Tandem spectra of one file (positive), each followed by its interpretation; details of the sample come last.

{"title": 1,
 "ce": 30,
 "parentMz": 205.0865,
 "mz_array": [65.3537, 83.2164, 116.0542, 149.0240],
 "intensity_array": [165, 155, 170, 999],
 "assignment": ["", "", "", "C8H5O3+ loss of C4H8"]}
-> The ion is C12H13O3+. A better scan would help confirm this. RT = 3.5 min.
Possible structures for C12H14O4 [M+H-H2O]+ (probability): Monobutyl phthalate, CCCCOC(=O)c1ccccc1C(=O)O (0.11) | something else (0.89)

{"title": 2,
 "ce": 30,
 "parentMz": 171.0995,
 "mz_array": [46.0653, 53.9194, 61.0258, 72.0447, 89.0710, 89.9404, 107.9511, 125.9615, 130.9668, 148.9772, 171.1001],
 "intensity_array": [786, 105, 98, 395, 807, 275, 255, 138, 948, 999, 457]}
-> Small ions: 46.0653 C2H8N+. No confident formula. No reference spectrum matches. RT = 3.5 min

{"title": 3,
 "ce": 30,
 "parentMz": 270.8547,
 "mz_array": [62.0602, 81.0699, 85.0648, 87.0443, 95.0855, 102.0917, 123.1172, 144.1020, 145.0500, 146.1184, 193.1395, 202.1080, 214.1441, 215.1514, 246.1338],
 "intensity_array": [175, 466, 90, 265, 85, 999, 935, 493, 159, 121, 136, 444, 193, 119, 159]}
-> Small ions: 62.0602 C2H8NO+. No confident formula. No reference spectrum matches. The spectrum may be mixed. RT = 3.5 min

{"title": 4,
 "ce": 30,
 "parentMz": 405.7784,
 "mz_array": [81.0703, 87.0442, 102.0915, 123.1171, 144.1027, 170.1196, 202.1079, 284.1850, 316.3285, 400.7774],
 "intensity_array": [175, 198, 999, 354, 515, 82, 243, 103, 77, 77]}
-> Small ions: 144.1027 C7H14NO2+, 123.1171 C9H15+, 102.0915 C5H12NO+, 87.0442 C4H7O2+, 81.0703 C6H9+. No confident formula. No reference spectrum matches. RT = 3.5 min

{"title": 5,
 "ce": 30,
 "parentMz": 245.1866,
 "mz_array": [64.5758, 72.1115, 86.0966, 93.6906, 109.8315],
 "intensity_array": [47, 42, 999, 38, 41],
 "assignment": ["", "", "C5H12N+", "", ""]}
-> C12H25N2O3+; most likely C12H24N2O3 as [M+H]+. No structure assigned. A better scan would help confirm this. RT = 3.5 min.
Possible structures for C12H24N2O3 [M+H]+ (probability): H-Leu-Ile-OH, CCC(C)C(NC(=O)C(N)CC(C)C)C(=O)O (0.11) | Leucylleucine, CC(C)CC(N)C(=O)NC(CC(C)C)C(=O)O (0.08) | something else (0.81)

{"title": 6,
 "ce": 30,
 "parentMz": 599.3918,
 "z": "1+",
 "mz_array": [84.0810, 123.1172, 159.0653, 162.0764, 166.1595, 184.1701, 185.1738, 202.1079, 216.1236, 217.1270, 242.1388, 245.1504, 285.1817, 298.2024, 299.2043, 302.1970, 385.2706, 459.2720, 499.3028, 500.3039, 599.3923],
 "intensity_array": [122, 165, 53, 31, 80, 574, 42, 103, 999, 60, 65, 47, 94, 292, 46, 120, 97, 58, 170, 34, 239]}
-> Tentative formulas, best first: C31H55N2O9+ (88% of fragment height). Assuming C31H55N2O9+: peaks explained: 499.3028 C25H43N2O8+, 459.2720 C22H39N2O8+, 385.2706 C20H37N2O5+, 302.1970 C15H28NO5+, 298.2024 C16H28NO4+, 285.1817 C14H25N2O4+, 245.1504 C11H21N2O4+, 242.1388 C12H20NO4+, 216.1236 C10H18NO4+, 202.1079 C9H16NO4+, 184.1701 C11H22NO+, 166.1595 C11H20N+, 159.0653 C7H11O4+, 123.1172 C9H15+, 84.0810 C5H10N+. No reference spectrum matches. RT = 3.5 min

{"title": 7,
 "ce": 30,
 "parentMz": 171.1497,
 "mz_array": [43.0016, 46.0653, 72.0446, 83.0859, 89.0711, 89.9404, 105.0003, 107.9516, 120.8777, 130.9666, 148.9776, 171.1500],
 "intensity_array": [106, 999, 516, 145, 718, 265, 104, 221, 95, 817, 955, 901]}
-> Tentatively 3-Cyclohexyl-1,1-dimethylurea, CN(C)C(=O)NC1CCCCC1 (C9H18N2O, [M+H]+). The spectrum may be mixed. RT = 3.5 min

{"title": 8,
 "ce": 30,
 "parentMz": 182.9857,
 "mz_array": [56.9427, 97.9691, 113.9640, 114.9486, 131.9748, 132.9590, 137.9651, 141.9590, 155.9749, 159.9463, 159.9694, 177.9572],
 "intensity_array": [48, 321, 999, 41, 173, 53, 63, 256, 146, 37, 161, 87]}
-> Reads as inorganic or metal-containing ion. RT = 3.5 min

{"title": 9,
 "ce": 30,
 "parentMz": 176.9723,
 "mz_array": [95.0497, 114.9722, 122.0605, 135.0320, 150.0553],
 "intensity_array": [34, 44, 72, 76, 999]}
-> Reads as inorganic or metal-containing ion. A better scan would help confirm this. RT = 3.6 min

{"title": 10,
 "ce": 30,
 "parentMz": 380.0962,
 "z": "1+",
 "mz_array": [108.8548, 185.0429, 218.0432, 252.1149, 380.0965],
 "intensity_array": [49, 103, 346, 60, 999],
 "assignment": ["", "C6H10NaO5+", "C9H9NNaO4+", "", "precursor"]}
-> C15H19NNaO9+; most likely C15H19NO9 as [M+Na]+. No structure assigned. RT = 3.6 min.
Possible structures for C15H19NO9 [M+Na]+ (probability): cyclo-dopa 5-O-glucoside, O=C(O)C1Cc2cc(OC3OC(CO)C(O)C(O)C3O)c(O)cc2N1 (0.40) | COc1ccc(C=C[N+](=O)[O-])cc1OC1OC(CO)C(O)C(O)C1O (0.06) | COc1cc(C=C[N+](=O)[O-])ccc1OC1OC(CO)C(O)C(O)C1O (0.04) | something else (0.50)

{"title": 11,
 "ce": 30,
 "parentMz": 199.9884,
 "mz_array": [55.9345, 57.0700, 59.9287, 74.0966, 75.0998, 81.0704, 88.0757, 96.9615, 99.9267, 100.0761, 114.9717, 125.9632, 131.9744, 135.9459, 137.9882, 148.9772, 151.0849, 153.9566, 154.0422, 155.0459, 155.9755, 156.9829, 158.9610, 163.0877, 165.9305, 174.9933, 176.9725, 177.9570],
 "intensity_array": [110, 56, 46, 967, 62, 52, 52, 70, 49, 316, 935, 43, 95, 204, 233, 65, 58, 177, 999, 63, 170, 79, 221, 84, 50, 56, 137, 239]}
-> Reads as iron adduct ion (FeC5H8N2O3+). RT = 3.6 min

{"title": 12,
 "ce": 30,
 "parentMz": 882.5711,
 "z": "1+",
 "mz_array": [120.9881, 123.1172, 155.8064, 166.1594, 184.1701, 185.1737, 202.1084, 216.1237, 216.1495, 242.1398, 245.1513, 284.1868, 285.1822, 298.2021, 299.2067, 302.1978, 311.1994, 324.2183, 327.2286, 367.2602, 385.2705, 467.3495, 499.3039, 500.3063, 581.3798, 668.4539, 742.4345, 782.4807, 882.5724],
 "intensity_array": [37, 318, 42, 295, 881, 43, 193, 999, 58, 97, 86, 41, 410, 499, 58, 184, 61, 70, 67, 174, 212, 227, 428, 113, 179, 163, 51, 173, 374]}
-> Small ions: 166.1594 C11H20N+, 123.1172 C9H15+. No confident formula. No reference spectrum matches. RT = 3.6 min

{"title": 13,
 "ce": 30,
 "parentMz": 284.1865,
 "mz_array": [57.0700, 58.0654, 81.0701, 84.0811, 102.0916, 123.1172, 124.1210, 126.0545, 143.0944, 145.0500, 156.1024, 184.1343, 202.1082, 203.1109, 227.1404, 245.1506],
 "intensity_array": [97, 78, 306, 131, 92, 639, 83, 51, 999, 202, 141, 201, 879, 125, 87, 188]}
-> Reads as multiply charged ion. Another ion of the same compound would help confirm this. RT = 3.6 min

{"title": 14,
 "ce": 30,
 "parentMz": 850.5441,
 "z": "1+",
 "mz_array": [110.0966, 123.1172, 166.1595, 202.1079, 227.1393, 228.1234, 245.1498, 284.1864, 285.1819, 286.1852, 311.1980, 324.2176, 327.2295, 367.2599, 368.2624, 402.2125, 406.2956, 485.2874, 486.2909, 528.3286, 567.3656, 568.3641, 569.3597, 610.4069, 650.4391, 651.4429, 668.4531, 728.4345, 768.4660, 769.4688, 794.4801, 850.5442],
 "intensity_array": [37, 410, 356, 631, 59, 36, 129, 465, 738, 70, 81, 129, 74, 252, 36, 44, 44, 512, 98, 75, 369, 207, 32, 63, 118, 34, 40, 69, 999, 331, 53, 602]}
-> Small ions: 166.1595 C11H20N+, 123.1172 C9H15+. No confident formula. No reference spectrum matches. RT = 3.6 min

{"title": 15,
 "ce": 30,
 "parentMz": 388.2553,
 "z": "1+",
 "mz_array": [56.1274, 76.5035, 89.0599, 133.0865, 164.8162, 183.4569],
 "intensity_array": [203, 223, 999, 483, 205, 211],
 "assignment": ["", "", "C4H9O2+", "C6H13O3+", "", ""]}
-> Likely Octaethylene glycol, OCCOCCOCCOCCOCCOCCOCCOCCO (C16H34O9, [M+NH4]+). RT = 3.6 min.
Possible structures for C16H34O9 [M+NH4]+ (probability): Octaethylene glycol, OCCOCCOCCOCCOCCOCCOCCOCCO (0.83) | something else (0.17)

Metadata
MS platform: Thermo Orbitrap Exploris 120
Method: positive ion mode
Group: thermophile
Strain: isolate BR2
Material: sterilized milk culture
Treatment: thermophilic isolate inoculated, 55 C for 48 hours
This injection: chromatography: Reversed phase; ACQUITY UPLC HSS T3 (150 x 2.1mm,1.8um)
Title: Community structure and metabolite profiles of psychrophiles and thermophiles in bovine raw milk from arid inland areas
